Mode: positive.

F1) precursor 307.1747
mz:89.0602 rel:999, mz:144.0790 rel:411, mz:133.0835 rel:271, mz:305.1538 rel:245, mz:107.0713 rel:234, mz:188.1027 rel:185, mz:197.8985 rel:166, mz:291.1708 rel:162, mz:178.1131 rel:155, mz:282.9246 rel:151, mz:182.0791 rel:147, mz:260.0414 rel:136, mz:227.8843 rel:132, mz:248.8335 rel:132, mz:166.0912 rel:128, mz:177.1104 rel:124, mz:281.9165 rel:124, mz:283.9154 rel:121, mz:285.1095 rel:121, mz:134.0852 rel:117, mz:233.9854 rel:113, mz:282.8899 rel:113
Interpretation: Fragments with one fitting formula: 89.0602 C4H9O2+. tR 1.4 min.

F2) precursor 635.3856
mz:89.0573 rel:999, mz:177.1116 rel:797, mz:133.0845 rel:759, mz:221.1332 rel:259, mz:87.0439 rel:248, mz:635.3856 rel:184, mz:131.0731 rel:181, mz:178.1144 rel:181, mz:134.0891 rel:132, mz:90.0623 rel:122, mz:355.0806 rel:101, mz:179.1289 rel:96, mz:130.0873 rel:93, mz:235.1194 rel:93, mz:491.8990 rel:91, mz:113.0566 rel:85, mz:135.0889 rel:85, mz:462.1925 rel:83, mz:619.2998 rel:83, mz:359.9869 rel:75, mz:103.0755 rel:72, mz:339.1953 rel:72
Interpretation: Ion formula probably C28H59O15+. This scan alone may not settle the call. tR 1.6 min.

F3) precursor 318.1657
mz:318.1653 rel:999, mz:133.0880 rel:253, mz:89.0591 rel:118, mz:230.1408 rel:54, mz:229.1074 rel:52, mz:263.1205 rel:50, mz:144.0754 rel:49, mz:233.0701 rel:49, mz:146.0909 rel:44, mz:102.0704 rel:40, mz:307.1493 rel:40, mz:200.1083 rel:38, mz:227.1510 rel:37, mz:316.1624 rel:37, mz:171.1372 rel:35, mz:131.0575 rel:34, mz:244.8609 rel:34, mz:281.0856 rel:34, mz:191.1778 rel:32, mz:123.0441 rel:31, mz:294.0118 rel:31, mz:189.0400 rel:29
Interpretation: Fragments with one fitting formula: 146.0909 C5H12N3O2+, 144.0754 C5H10N3O2+, 123.0441 C7H7O2+, 89.0591 C4H9O2+. Candidate ion formulas, none certain: C13H24N3O6+ (51% of fragment height). tR 1.3 min.

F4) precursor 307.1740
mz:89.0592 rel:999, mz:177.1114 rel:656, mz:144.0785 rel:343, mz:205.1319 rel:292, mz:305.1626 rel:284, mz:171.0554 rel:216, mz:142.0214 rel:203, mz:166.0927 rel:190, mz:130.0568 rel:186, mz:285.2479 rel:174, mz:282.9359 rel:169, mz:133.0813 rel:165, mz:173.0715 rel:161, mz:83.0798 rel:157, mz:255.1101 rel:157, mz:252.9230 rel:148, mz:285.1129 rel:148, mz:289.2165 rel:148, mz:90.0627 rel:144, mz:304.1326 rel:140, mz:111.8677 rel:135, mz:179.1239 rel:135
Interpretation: Fragments with one fitting formula: 89.0592 C4H9O2+. tR 1.4 min.

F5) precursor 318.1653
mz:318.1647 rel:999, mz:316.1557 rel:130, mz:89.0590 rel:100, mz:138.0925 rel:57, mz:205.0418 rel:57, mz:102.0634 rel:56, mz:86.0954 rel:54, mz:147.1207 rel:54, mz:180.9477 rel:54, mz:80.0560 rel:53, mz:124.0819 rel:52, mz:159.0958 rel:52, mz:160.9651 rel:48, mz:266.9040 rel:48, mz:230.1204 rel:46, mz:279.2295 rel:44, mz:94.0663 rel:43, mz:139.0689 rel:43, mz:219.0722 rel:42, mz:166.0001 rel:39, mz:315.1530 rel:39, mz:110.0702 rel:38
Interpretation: Fragments with one fitting formula: 110.0702 C5H8N3+, 89.0590 C4H9O2+, 86.0954 C5H12N+. tR 1.3 min.

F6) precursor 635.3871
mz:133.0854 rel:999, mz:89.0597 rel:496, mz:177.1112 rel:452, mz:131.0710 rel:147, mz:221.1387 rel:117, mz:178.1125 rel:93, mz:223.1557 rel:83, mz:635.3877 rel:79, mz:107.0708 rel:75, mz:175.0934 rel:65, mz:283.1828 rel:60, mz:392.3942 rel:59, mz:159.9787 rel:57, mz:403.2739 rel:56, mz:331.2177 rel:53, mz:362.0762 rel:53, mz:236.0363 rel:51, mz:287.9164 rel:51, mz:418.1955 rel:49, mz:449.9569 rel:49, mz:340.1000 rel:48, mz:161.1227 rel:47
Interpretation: [M+H]+ of C28H58O15, probably HO-PEG14-OH, OCCOCCOCCOCCOCCOCCOCCOCCOCCOCCOCCOCCOCCOCCO. Likely class: Organooxygen compounds. Estimated probability 0.83. tR 1.7 min.
Ranked candidates for C28H58O15 [M+H]+: HO-PEG14-OH, OCCOCCOCCOCCOCCOCCOCCOCCOCCOCCOCCOCCOCCOCCO, p=83%; other, p=17%
Annotated peaks: 635.3877 = precursor; 221.1387 = C10H21O5+ (piece *CCOCCOCCOCCOCCO); 177.1112 = C8H17O4+ (piece *CCOCCOCCOCCO); 133.0854 = C6H13O3+ (piece *CCOCCOCCO); 89.0597 = C4H9O2+ (piece *CCOCCO)

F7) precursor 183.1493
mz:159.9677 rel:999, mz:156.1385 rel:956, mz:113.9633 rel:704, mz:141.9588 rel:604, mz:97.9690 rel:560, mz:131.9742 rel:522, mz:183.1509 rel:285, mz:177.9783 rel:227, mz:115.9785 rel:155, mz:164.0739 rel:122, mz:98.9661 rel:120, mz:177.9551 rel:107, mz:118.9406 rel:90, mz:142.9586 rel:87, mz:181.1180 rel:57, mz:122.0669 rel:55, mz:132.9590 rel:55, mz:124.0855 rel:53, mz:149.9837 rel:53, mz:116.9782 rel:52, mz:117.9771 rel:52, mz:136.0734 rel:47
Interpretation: Likely formula C10H18N2O ([M+H]+, ion C10H19N2O+). Some main peaks are unassigned, so the spectrum may be mixed. tR 1.7 min.

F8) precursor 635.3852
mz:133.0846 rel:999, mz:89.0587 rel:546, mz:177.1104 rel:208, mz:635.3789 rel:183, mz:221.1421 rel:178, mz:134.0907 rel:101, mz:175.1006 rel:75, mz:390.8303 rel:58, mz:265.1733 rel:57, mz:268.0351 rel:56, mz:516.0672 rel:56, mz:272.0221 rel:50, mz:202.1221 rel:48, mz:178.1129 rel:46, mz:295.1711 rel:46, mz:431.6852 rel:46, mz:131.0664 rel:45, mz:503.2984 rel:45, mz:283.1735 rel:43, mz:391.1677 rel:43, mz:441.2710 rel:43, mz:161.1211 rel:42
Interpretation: [M+H]+ of C28H58O15, probably HO-PEG14-OH, OCCOCCOCCOCCOCCOCCOCCOCCOCCOCCOCCOCCOCCOCCO. Likely class: Organooxygen compounds. This scan alone may not settle the call. Estimated probability 0.77. tR 1.7 min.
Ranked candidates for C28H58O15 [M+H]+: HO-PEG14-OH, OCCOCCOCCOCCOCCOCCOCCOCCOCCOCCOCCOCCOCCOCCO, p=77%; other, p=23%
Annotated peaks: 635.3789 = precursor; 283.1735 = C12H27O7+ (piece *OCCOCCOCCOCCOCCOCCO); 177.1104 = C8H17O4+ (piece *CCOCCOCCOCCO); 133.0846 = C6H13O3+ (piece *CCOCCOCCO); 89.0587 = C4H9O2+ (piece *CCOCCO)

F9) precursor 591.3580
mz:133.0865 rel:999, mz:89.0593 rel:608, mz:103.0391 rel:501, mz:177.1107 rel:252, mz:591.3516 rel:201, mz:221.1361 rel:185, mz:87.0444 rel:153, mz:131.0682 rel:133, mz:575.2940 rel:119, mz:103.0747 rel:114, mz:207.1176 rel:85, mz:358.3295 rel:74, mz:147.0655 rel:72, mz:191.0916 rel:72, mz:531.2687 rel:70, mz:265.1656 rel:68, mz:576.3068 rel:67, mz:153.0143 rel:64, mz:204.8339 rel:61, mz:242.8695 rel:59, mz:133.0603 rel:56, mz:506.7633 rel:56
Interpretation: Composition C26H55O14+; not identified further. This scan alone may not settle the call. Estimated probability 0.93. tR 1.2 min.
Annotated peaks: 591.3516 = precursor; 191.0916 = C8H15O5+; 177.1107 = C8H17O4+; 147.0655 = C6H11O4+; 103.0747 = C5H11O2+; 103.0391 = C4H7O3+; 89.0593 = C4H9O2+; 87.0444 = C4H7O2+

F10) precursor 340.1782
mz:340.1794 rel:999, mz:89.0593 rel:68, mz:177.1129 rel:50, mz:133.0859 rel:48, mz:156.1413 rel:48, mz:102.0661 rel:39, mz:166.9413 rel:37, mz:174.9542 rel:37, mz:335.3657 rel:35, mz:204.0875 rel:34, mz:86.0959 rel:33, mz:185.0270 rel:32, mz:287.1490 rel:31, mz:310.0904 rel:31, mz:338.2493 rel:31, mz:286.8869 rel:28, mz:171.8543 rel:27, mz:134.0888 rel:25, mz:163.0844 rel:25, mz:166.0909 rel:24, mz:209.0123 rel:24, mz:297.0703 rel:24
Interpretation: Fragments with one fitting formula: 133.0859 C6H13O3+, 89.0593 C4H9O2+, 86.0959 C5H12N+. tR 1.7 min.

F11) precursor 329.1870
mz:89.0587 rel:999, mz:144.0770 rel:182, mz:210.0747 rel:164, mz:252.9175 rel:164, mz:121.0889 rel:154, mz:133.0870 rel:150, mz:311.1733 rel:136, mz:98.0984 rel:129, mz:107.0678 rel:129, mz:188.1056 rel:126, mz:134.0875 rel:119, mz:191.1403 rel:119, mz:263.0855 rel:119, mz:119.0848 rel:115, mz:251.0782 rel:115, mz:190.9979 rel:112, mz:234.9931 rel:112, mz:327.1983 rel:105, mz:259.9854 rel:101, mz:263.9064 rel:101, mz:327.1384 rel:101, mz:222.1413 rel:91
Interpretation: Fragments with one fitting formula: 119.0848 C9H11+, 89.0587 C4H9O2+. tR 1.7 min.

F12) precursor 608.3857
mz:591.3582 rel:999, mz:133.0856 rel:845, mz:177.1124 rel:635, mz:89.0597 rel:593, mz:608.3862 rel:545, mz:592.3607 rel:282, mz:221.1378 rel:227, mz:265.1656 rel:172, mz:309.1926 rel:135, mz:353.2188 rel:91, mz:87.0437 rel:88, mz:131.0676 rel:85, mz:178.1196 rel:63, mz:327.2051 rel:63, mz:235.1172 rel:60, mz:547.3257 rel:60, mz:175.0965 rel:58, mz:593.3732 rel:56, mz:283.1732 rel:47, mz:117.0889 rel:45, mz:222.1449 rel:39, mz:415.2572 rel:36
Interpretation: [M+NH4]+ of C26H54O14, probably HO-PEG13-OH, OCCOCCOCCOCCOCCOCCOCCOCCOCCOCCOCCOCCOCCO. Estimated probability 0.85. tR 1.4 min.
Ranked candidates for C26H54O14 [M+NH4]+: HO-PEG13-OH, OCCOCCOCCOCCOCCOCCOCCOCCOCCOCCOCCOCCOCCO, p=85%; other, p=15%
Annotated peaks: 608.3862 = precursor; 591.3582 = C26H55O14+; 309.1926 = C17H27NO4+•; 283.1732 = C12H27O7+ (piece *OCCOCCOCCOCCOCCOCCO); 265.1656 = C15H23NO3+•; 235.1172 = C10H19O6+; 221.1378 = C10H21O5+ (piece *CCOCCOCCOCCOCCO); 177.1124 = C8H17O4+ (piece *CCOCCOCCOCCO); 175.0965 = C8H15O4+; 133.0856 = C6H13O3+ (piece *CCOCCOCCO); 89.0597 = C4H9O2+ (piece *CCOCCO); 87.0437 = C4H7O2+

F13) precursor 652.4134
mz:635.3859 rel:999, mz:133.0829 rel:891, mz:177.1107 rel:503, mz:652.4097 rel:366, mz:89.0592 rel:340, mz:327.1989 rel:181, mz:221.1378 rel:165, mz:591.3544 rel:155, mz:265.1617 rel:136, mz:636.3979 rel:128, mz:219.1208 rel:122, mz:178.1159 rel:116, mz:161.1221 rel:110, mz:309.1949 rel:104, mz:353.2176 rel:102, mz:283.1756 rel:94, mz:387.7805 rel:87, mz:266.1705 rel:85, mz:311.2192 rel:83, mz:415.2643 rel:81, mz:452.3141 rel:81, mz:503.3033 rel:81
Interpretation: [M+NH4]+ of C28H58O15, probably HO-PEG14-OH, OCCOCCOCCOCCOCCOCCOCCOCCOCCOCCOCCOCCOCCOCCO. Likely class: Organooxygen compounds. Estimated probability 0.82. tR 1.7 min.
Ranked candidates for C28H58O15 [M+NH4]+: HO-PEG14-OH, OCCOCCOCCOCCOCCOCCOCCOCCOCCOCCOCCOCCOCCOCCO, p=82%; other, p=18%
Annotated peaks: 652.4097 = precursor; 635.3859 = C28H59O15+; 591.3544 = C26H55O14+ (piece *OCCOCCOCCOCCOCCOCCOCCOCCOCCOCCOCCOCCOCCO); 503.3033 = C22H47O12+ (piece *OCCOCCOCCOCCOCCOCCOCCOCCOCCOCCOCCO); 327.1989 = C14H31O8+ (piece *OCCOCCOCCOCCOCCOCCOCCO); 311.2192 = C18H31O4+; 283.1756 = C12H27O7+ (piece *OCCOCCOCCOCCOCCOCCO); 221.1378 = C10H21O5+ (piece *CCOCCOCCOCCOCCO); 219.1208 = C10H19O5+; 177.1107 = C8H17O4+ (piece *CCOCCOCCOCCO); 89.0592 = C4H9O2+ (piece *CCOCCO)

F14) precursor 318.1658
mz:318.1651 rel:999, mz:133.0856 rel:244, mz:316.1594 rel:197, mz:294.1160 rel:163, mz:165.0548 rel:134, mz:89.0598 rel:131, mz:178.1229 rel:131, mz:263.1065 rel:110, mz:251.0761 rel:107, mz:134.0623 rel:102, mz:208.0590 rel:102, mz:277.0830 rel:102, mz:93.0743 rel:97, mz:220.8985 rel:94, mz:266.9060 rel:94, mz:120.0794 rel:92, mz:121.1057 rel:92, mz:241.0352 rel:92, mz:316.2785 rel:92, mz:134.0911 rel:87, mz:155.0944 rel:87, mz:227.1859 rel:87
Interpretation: Fragments with one fitting formula: 133.0856 C6H13O3+, 120.0794 C8H10N+, 89.0598 C4H9O2+. tR 1.3 min.

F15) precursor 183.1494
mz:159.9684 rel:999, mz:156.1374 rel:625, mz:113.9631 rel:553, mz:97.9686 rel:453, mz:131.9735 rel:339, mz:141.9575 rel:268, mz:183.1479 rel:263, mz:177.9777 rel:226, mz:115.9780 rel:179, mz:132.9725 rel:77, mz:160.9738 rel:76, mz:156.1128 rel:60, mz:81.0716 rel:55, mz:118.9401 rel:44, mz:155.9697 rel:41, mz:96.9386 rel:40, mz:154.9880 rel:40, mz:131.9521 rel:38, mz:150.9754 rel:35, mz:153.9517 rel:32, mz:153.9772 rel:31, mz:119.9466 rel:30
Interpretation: Likely formula C10H18N2O ([M+H]+, ion C10H19N2O+). Some main peaks are unassigned, so the spectrum may be mixed. tR 1.7 min.

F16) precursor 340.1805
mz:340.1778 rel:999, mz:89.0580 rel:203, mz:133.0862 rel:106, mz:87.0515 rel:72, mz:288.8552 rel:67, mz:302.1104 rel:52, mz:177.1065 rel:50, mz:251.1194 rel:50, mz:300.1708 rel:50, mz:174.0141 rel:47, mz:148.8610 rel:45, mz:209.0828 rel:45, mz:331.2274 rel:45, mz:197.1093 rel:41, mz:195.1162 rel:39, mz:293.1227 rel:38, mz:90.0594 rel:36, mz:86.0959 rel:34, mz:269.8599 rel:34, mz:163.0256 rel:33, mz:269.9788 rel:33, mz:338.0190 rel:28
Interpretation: Fragments with one fitting formula: 133.0862 C6H13O3+, 86.0959 C5H12N+. tR 1.7 min.

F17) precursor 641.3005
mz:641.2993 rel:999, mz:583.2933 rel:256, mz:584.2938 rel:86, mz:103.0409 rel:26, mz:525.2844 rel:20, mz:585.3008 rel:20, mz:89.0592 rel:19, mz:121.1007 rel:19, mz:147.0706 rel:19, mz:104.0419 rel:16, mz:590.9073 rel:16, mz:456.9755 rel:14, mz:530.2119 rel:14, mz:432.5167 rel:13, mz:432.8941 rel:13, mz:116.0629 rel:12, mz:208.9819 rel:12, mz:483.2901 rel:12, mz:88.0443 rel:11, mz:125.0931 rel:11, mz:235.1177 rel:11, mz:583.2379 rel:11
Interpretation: Fragments with one fitting formula: 121.1007 C9H13+, 89.0592 C4H9O2+. tR 1.5 min.

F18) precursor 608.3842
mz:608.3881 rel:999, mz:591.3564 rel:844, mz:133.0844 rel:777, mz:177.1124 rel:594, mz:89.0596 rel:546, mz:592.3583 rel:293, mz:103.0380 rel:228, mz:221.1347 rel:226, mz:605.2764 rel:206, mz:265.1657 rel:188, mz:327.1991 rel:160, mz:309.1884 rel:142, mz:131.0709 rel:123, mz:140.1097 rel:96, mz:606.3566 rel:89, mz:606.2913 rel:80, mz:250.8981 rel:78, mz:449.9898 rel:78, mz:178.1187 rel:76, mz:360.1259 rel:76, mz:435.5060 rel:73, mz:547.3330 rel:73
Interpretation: Losses from the precursor: NH3 to 591.3564. Fragments with one fitting formula: 103.0380 C4H7O3+, 89.0596 C4H9O2+. tR 1.2 min.

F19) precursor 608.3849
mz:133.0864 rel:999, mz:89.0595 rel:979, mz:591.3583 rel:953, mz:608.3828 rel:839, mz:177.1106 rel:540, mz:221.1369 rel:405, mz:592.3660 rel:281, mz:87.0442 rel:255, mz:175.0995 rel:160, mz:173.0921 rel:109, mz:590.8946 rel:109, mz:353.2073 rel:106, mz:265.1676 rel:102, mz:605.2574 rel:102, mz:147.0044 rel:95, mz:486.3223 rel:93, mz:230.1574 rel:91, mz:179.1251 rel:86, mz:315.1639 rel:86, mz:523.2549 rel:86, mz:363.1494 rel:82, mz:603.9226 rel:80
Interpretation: Composition C26H58NO14+; not identified further. Likely class: Organooxygen compounds. Estimated probability 1.00. tR 1.1 min.
Annotated peaks: 608.3828 = precursor; 591.3583 = C26H55O14+; 363.1494 = C12H27O12+; 315.1639 = C12H27O9+; 265.1676 = C15H23NO3+•; 221.1369 = C10H21O5+; 177.1106 = C8H17O4+; 89.0595 = C4H9O2+; 87.0442 = C4H7O2+

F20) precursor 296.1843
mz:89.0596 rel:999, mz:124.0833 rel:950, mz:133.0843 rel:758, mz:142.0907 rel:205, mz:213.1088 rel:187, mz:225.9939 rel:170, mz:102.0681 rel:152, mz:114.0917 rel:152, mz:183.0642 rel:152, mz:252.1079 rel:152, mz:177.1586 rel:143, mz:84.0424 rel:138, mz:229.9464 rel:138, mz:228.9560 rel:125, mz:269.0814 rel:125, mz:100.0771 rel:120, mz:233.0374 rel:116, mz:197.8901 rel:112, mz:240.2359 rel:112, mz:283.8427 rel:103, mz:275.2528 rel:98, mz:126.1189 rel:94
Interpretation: Ion formula probably C16H26NO4+. This scan alone may not settle the call. Some main peaks are unassigned, so the spectrum may be mixed. tR 1.3 min.

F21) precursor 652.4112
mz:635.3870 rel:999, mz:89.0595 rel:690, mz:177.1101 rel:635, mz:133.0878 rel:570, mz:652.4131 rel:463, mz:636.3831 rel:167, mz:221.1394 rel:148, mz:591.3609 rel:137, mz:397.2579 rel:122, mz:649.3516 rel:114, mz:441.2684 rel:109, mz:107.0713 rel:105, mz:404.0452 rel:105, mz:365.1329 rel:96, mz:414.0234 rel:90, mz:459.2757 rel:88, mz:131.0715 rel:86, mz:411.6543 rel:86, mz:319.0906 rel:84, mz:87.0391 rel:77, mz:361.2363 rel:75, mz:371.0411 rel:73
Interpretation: Composition C28H62NO15+; not identified further. tR 1.7 min.

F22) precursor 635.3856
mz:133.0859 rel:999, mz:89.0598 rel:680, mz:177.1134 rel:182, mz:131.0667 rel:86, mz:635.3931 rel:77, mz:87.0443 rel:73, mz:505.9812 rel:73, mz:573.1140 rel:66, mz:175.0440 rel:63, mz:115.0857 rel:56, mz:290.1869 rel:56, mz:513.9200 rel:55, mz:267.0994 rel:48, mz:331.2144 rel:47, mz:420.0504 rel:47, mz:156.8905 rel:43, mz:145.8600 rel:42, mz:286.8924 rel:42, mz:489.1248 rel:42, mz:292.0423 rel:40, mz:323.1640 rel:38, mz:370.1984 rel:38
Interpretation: [M+H]+ of C28H58O15; best candidate, uncertain: HO-PEG14-OH, OCCOCCOCCOCCOCCOCCOCCOCCOCCOCCOCCOCCOCCOCCO. Likely class: Organooxygen compounds. This scan alone may not settle the call. Estimated probability 0.63. tR 1.7 min.
Ranked candidates for C28H58O15 [M+H]+: HO-PEG14-OH, OCCOCCOCCOCCOCCOCCOCCOCCOCCOCCOCCOCCOCCOCCO, p=63%; other, p=37%
Annotated peaks: 267.0994 = C17H15O3+; 133.0859 = C6H13O3+; 89.0598 = C4H9O2+; 87.0443 = C4H7O2+

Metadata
Species: Homo sapiens
Acquired on: maXis
Study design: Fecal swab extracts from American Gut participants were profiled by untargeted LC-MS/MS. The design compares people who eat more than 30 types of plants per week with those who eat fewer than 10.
Material: feces (swab extract)
Extract: 90% ethanol-water
Project: AMG Veg 500 09222016
Tags: fecal, American Gut, plant eaters
